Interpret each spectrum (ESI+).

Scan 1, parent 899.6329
339.2490 (22), 340.2745 (27), 366.1672 (27, C22H24NO4+), 369.2871 (27, C24H37N2O+), 415.2971 (100), 433.3111 (35), 435.2938 (29, C22H43O8+), 450.3254 (62), 451.3247 (62, C23H47O8+), 452.3086 (44), 525.0916 (24), 526.2360 (26), 594.1445 (39), 712.0839 (23)
Result: Best ion formula, uncertain: C52H87N2O10+. Another ion of the same compound would help confirm this. tR 11.7 min.

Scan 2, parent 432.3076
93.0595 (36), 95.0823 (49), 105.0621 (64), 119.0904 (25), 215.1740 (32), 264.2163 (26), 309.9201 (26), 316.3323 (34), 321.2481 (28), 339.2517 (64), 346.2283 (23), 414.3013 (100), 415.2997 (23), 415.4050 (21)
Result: Ion formula C26H42NO4+; adduct and structure open. This scan alone may not settle the call. Much of the strong signal is not assigned to this ion. tR 11.7 min.

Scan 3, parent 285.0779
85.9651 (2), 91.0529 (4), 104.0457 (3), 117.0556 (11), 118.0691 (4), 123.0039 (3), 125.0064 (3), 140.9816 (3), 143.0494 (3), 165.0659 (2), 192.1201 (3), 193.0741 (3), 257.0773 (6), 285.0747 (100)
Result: Ion C16H14ClN2O+, likely [M+H]+ of C16H13ClN2O; structure open. tR 10.5 min.

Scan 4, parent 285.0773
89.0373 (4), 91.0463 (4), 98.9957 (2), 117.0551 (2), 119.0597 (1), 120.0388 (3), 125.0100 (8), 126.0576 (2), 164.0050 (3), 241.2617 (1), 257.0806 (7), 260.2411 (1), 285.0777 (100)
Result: Best ion formula, uncertain: C16H14ClN2O+. This scan alone may not settle the call. tR 9.9 min.

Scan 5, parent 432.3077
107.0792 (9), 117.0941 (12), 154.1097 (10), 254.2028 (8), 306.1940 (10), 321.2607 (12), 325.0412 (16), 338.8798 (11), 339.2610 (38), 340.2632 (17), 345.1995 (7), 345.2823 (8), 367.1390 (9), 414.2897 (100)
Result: Best ion formula, uncertain: C26H42NO4+. Another ion of the same compound would help confirm this. Much of the strong signal is not assigned to this ion. tR 11.6 min.

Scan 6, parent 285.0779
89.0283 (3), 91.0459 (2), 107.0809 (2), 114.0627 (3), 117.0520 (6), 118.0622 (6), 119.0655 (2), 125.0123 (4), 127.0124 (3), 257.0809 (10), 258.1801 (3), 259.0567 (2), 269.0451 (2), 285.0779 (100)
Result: Ion formula C16H14ClN2O+; adduct and structure open. This scan alone may not settle the call. tR 10.4 min.

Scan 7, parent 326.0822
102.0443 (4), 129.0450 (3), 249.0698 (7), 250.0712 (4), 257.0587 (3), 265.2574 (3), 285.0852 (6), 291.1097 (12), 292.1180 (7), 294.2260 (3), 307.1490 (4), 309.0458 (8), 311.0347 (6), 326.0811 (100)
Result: Best ion formula, uncertain: C18H14ClFN3+. tR 8.0 min.

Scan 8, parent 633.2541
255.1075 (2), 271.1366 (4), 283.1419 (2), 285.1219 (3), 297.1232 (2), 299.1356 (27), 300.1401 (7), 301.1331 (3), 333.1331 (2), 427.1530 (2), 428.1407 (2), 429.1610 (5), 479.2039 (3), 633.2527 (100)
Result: Tentative formulas, best first: C33H37N4O9+ (score 0.13, explains 100%). tR 11.4 min.

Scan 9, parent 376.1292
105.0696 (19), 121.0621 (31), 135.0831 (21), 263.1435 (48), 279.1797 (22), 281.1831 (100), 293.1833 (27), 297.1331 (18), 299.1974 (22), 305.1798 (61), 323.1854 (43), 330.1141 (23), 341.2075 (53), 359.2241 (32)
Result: Best ion formula, uncertain: C18H22N3O4S+. This scan alone may not settle the call. Much of the strong signal is not assigned to this ion. tR 7.9 min.

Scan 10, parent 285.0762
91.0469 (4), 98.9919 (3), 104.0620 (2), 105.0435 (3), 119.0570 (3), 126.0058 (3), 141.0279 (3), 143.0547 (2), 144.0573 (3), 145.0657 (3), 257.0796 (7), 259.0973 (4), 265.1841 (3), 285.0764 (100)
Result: Ion formula C16H14ClN2O+; adduct and structure open. This scan alone may not settle the call. tR 10.5 min.

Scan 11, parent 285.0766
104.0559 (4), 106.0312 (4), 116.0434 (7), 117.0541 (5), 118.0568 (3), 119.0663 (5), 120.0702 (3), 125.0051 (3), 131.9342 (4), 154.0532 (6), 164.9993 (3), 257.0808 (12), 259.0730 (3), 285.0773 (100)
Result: Losses from the precursor: CO to 257.0808. By mass alone: 117.0541 C5H9O3+. tR 8.5 min.

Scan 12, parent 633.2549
255.1147 (2, C20H15+), 271.1399 (5), 284.1107 (1), 285.1181 (2), 299.1351 (22), 300.1365 (5), 301.1235 (2), 309.1240 (2), 326.1245 (1), 327.1329 (1, C18H19N2O4+), 427.1443 (3), 429.1580 (4), 515.2281 (1), 633.2518 (100, precursor)
Result: Best ion formula, uncertain: C33H37N4O9+. tR 11.4 min.

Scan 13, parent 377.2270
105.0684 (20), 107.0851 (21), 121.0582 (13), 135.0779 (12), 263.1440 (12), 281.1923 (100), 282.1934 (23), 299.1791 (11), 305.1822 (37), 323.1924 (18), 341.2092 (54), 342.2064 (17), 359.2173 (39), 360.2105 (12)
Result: Tentative formulas, best first: C17H33N2O7+ (score 0.54, explains 69%). If right, neutral C17H32N2O7, [M+H]+. Assuming C17H33N2O7+: fragments: 359.2173 C17H31N2O6+, 341.2092 C17H29N2O5+, 299.1791 C11H27N2O7+, 281.1923 C13H29O6+, 107.0851 C8H11+, 105.0684 C8H9+. Losses from the precursor: H2O to 359.2173, C6H6 to 299.1791. tR 8.1 min.

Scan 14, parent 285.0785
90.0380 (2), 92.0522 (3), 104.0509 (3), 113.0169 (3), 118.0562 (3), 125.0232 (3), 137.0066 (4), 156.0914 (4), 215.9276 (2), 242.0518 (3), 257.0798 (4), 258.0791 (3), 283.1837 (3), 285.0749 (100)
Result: Ion formula C16H14ClN2O+; adduct and structure open. This scan alone may not settle the call. tR 10.6 min.

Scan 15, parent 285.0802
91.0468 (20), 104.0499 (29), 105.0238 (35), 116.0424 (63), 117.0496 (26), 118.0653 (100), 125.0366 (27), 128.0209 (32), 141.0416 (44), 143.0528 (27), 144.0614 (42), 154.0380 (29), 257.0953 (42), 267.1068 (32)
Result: Losses from the precursor: C2H8NO4P to 144.0614. By mass alone: 118.0653 C8H8N+, 104.0499 C7H6N+. tR 11.1 min.

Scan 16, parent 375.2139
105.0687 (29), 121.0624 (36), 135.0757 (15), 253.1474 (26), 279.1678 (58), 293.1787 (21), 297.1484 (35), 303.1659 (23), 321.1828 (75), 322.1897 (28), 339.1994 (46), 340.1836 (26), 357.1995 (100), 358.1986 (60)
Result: Ion C22H31O5+, likely [M+H]+ of C22H30O5; structure open. Much of the strong signal is not assigned to this ion. tR 8.7 min.

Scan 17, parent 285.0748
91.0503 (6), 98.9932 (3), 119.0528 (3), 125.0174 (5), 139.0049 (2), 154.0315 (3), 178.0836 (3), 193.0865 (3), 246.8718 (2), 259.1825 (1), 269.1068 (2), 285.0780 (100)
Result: No annotation. tR 8.5 min.

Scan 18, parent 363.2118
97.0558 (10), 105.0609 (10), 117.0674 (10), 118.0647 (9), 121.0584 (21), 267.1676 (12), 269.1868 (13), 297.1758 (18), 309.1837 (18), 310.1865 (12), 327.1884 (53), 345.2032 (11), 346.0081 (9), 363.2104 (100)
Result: Losses from the precursor: H2O to 345.2032, 2 H2O to 327.1884. tR 7.8 min.

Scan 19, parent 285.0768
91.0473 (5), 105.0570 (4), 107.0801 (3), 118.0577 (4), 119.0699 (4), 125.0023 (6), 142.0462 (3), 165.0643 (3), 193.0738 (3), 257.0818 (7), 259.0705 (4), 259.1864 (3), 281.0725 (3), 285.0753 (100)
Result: Losses from the precursor: CO to 257.0818. By mass alone: 119.0699 C5H11O3+, 107.0801 C3H11N2O2+. tR 9.3 min.

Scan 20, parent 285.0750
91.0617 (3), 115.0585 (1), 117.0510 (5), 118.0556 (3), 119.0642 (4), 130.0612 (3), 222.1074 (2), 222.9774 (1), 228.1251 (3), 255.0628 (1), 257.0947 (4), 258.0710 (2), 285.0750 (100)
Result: Best ion formula, uncertain: C16H14ClN2O+. This scan alone may not settle the call. tR 10.0 min.

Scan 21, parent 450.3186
105.0661 (4), 321.2514 (5), 339.2675 (12, C24H35O+), 414.2960 (100, C26H40NO3+), 415.2953 (22), 416.3058 (6), 432.3148 (5)
Result: [M+H]+ of C26H43NO5; best candidate, uncertain: glycodeoxycholic acid, CC(CCC(=O)NCC(=O)O)C1CCC2C3CCC4CC(O)CCC4(C)C3CC(O)C12C. Likely class: Steroids and steroid derivatives. tR 11.6 min.
Ranked candidates for C26H43NO5 [M+H]+: glycodeoxycholic acid, CC(CCC(=O)NCC(=O)O)C1CCC2C3CCC4CC(O)CCC4(C)C3CC(O)C12C 68% | Glycoursodeoxycholic acid, CC(CCC(=O)NCC(=O)O)C1CCC2C3C(O)CC4CC(O)CCC4(C)C3CCC12C 5% | something else 27%

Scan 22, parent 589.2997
297.1224 (16, C17H17N2O3+), 299.1387 (11, C17H19N2O3+), 318.1521 (11), 333.1818 (31), 346.1883 (43, C22H24N3O+), 347.1932 (12), 406.2064 (14), 462.1993 (19, C26H28N3O5+), 463.2089 (11, C28H31O6+), 464.2141 (53, C26H30N3O5+), 465.2206 (52), 466.2213 (11), 587.2787 (21), 589.2997 (100, precursor)
Result: Best ion formula, uncertain: C33H41N4O6+. The call may need more than this one scan. tR 9.4 min.
Ranked candidates for C33H40N4O6 [M+H]+: C=CC1=C(C)C(Cc2[nH]c(Cc3[nH]c(CC4NC(=O)C(C)=C4C=C)c(C)c3CCC(=O)O)c(CCC(=O)O)c2C)NC1=O 12% | something else 88%

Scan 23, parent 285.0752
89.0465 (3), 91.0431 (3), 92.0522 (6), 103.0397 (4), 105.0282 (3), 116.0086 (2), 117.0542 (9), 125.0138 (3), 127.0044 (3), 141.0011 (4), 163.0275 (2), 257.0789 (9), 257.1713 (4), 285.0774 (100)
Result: Losses from the precursor: CO to 257.0789. By mass alone: 117.0542 C5H9O3+. tR 9.0 min.

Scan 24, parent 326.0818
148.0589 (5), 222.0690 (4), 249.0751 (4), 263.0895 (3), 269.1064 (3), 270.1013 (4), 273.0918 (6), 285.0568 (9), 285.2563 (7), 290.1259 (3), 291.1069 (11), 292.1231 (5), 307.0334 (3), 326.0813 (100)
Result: Best ion formula, uncertain: C18H14ClFN3+. This scan alone may not settle the call. tR 8.1 min.

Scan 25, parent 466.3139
105.0659 (5), 107.0826 (5), 319.2343 (17), 320.2319 (4), 337.2479 (39), 412.2801 (100), 413.2868 (25, C23H41O6+), 414.2843 (5), 430.2872 (28), 431.2948 (6)
Result: [M+H]+ of C26H43NO6; best candidate, uncertain: glycocholic acid, CC(CCC(=O)NCC(=O)O)C1CCC2C3C(O)CC4CC(O)CCC4(C)C3CC(O)C12C. tR 10.0 min.
Ranked candidates for C26H43NO6 [M+H]+: glycocholic acid, CC(CCC(=O)NCC(=O)O)C1CCC2C3C(O)CC4CC(O)CCC4(C)C3CC(O)C12C 58% | CC(CCC(=O)NCC(=O)O)C1CCC2C3(O)CCC4CC(O)CCC4(C)C3CC(O)C12C 12% | something else 30%

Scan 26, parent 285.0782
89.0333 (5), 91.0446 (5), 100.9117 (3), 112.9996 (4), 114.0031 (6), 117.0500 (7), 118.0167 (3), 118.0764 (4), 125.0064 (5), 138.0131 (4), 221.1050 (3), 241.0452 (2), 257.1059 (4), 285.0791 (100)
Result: Ion formula C16H14ClN2O+; adduct and structure open. This scan alone may not settle the call. tR 10.7 min.

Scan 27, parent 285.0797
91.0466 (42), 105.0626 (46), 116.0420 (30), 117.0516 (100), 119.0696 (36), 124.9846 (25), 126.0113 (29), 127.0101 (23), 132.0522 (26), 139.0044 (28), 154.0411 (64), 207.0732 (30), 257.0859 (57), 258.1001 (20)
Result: Losses from the precursor: CO to 257.0859. By mass alone: 119.0696 C5H11O3+. tR 10.8 min.

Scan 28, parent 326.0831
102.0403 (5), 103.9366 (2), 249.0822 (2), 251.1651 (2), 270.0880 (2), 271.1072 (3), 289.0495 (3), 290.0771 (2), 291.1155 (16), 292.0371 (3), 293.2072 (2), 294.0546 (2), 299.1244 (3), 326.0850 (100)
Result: [M+H]+ of C18H13ClFN3; best candidate, uncertain: Midazolam, Cc1ncc2n1-c1ccc(Cl)cc1C(c1ccccc1F)=NC2. tR 8.0 min.

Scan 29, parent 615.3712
107.0794 (6), 117.0628 (6), 135.1121 (6), 145.0892 (5), 367.2935 (18), 385.3088 (100, C26H41O2+), 386.3058 (18), 403.3166 (52, C26H43O3+), 404.3046 (10), 405.3336 (6, C26H45O3+), 561.3315 (12), 562.3380 (6), 579.3463 (13, C32H51O9+), 580.3393 (7)
Result: Ion C32H55O11+, likely [M+H]+ of C32H54O11; structure open. Likely class: Steroids and steroid derivatives. tR 10.1 min.

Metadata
Organism: Homo sapiens
Acquired on: micrOTOF-Q II
Study design: Hospitalized patients with moderate or severe COVID-19 were enrolled in a randomized trial of chloroquine plus placebo versus chloroquine plus colchicine. Blood samples were profiled by LC-MS metabolomics to describe the clinical profile and systemic inflammation.
Preparation in this study: Venous blood extracted with acetonitrile-methanol (1:1); reverse phase C18 LC, electrospray positive mode on a micrOTOF-Q II.
Extract: acetonitrile-methanol (1:1)
Method: reverse phase C18, ESI positive, micrOTOF-Q II
Clinical group: COVID-19 (SARS-CoV-2), hospitalized
Material: blood
Dataset: Randomized clinical trial for the treatment of moderate to severe cases of the disease caused by the new coronavirus-2019 with chloroquine and placebo versus chloroquine and colchicine
MassIVE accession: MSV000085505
